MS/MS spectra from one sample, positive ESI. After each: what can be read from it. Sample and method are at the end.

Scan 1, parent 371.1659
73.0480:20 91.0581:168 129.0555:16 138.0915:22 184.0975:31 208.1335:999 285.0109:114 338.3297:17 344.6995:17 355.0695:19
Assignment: No formula scored well. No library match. Retention time: 28.6 min.

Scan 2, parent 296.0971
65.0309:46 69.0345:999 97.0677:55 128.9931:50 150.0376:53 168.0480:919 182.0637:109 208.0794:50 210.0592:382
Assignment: No formula scored well. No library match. Retention time: 28.7 min.

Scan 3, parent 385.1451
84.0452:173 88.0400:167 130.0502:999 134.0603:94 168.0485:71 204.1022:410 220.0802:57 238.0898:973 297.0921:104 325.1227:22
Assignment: Low-mass fragments fit 88.0400 C3H6NO2+, 84.0452 C4H6NO+. No formula scored well. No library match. Retention time: 28.8 min.

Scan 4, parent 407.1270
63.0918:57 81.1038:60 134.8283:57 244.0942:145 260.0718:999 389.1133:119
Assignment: No formula scored well. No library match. Retention time: 28.8 min.

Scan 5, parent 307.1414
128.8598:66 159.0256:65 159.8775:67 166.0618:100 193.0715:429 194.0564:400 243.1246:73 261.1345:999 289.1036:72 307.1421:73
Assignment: No formula scored well. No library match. Retention time: 28.8 min.

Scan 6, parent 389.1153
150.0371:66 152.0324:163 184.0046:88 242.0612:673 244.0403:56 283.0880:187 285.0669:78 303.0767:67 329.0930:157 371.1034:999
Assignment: No formula scored well. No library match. Retention time: 28.9 min.

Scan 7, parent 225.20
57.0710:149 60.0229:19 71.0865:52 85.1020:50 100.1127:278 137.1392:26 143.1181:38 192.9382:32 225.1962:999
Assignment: No formula scored well. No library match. Retention time: 28.9 min.

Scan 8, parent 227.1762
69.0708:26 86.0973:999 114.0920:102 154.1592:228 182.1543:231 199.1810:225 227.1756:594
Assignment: Low-mass fragments fit 154.1592 C10H20N+, 86.0973 C5H12N+. No formula scored well. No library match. Retention time: 28.9 min.

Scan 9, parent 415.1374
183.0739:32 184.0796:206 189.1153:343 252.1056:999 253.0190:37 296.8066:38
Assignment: No formula scored well. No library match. Retention time: 29.0 min.

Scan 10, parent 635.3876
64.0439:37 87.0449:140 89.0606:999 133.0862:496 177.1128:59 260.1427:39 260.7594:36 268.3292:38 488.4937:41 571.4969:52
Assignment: Low-mass fragments fit 89.0606 C4H9O2+, 87.0449 C4H7O2+. No formula scored well. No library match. Retention time: 29.0 min.

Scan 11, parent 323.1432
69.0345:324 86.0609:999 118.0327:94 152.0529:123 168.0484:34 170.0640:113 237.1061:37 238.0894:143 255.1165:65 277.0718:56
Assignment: Low-mass fragments fit 86.0609 C4H8NO+. No formula scored well. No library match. Retention time: 29.0 min.

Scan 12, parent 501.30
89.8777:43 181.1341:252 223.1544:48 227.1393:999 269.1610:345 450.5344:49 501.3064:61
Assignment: No formula scored well. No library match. Retention time: 29.1 min.

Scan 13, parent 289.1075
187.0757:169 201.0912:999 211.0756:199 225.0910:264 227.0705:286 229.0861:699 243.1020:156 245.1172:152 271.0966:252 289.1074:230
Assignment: No formula scored well. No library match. Retention time: 29.1 min.

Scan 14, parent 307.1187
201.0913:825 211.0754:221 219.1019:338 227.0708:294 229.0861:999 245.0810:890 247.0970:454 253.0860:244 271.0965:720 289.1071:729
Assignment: No formula scored well. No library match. Retention time: 29.1 min.

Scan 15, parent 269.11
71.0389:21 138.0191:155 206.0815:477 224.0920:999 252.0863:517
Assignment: No formula scored well. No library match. Retention time: 29.2 min.

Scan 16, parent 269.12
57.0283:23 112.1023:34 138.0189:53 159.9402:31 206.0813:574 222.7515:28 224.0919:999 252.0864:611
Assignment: Reads as metal adduct ion. Retention time: 29.2 min.

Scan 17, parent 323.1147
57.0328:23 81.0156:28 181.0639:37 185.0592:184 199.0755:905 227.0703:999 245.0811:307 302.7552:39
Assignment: No formula scored well. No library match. Retention time: 29.4 min.

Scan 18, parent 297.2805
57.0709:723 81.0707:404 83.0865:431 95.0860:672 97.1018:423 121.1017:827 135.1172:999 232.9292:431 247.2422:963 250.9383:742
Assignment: Low-mass fragments fit 97.1018 C7H13+, 83.0865 C6H11+, 57.0709 C4H9+. No formula scored well. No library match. Retention time: 29.5 min.

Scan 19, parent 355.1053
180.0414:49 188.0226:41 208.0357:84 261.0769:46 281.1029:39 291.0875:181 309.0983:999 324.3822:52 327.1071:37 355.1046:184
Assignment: No formula scored well. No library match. Retention time: 29.6 min.

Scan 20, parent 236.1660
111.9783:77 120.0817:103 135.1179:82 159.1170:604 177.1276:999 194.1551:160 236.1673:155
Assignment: Low-mass fragments fit 135.1179 C10H15+, 120.0817 C8H10N+. No formula scored well. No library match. Retention time: 29.7 min.

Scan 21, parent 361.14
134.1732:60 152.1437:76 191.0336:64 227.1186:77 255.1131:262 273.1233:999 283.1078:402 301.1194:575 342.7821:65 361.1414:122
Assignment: No formula scored well. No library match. Retention time: 29.8 min.

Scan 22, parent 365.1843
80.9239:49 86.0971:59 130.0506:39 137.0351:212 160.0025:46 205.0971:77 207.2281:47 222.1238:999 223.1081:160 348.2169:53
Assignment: Low-mass fragments fit 86.0971 C5H12N+. No formula scored well. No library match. Retention time: 29.8 min.

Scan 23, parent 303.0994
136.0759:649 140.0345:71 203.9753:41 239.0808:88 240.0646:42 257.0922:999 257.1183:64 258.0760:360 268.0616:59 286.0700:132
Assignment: No formula scored well. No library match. Retention time: 29.9 min.

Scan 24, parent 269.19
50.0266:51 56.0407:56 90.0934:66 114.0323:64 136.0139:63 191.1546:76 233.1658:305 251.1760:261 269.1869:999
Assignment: Low-mass fragments fit 90.0934 C4H12NO+. No formula scored well. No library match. Retention time: 30.0 min.

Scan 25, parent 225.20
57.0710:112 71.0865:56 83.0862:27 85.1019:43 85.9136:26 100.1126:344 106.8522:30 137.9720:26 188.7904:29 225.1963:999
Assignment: No formula scored well. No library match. Retention time: 30.1 min.

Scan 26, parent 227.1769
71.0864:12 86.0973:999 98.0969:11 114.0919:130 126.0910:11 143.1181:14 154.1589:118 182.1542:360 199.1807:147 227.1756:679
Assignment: Low-mass fragments fit 154.1589 C10H20N+, 86.0973 C5H12N+. No formula scored well. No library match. Retention time: 30.1 min.

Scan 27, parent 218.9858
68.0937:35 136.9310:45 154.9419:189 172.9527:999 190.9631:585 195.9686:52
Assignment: Reads as inorganic or metal-containing ion. Retention time: 30.2 min.

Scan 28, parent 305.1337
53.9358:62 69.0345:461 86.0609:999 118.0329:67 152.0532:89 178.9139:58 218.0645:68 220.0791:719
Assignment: Low-mass fragments fit 86.0609 C4H8NO+. No formula scored well. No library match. Retention time: 30.2 min.

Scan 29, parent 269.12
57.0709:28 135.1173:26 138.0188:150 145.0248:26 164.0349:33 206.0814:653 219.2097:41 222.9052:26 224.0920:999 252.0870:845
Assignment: Reads as metal adduct ion. Retention time: 30.2 min.

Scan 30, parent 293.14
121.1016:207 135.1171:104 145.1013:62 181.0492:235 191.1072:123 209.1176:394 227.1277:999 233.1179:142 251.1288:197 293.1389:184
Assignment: No formula scored well. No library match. Retention time: 30.4 min.

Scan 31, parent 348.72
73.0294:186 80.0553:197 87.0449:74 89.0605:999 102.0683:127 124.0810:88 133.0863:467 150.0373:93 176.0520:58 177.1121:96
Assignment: Low-mass fragments fit 89.0605 C4H9O2+, 87.0449 C4H7O2+, 73.0294 C3H5O2+. No formula scored well. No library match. Retention time: 30.5 min.

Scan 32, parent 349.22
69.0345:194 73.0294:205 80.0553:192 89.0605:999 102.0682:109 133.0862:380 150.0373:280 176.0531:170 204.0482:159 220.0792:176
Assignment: Low-mass fragments fit 89.0605 C4H9O2+, 73.0294 C3H5O2+. No formula scored well. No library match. Retention time: 30.5 min.

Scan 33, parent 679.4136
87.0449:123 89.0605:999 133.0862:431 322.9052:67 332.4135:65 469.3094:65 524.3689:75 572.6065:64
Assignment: Low-mass fragments fit 89.0605 C4H9O2+, 87.0449 C4H7O2+. No formula scored well. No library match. Retention time: 30.5 min.

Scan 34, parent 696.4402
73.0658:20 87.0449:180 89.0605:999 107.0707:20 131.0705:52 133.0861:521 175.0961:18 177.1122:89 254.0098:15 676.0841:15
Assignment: Low-mass fragments fit 89.0605 C4H9O2+, 87.0449 C4H7O2+. No formula scored well. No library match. Retention time: 30.5 min.

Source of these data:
Species: Streptomyces coelicolor
MS platform: Diones UltiMate 3000
Preparation in this study: Crude extracts of Streptomyces coelicolor analysed by UPLC-MS/MS on a Dionex UltiMate 3000 system.
Title: Streptomyces data August 2019
Tags: Streptomyces
MassIVE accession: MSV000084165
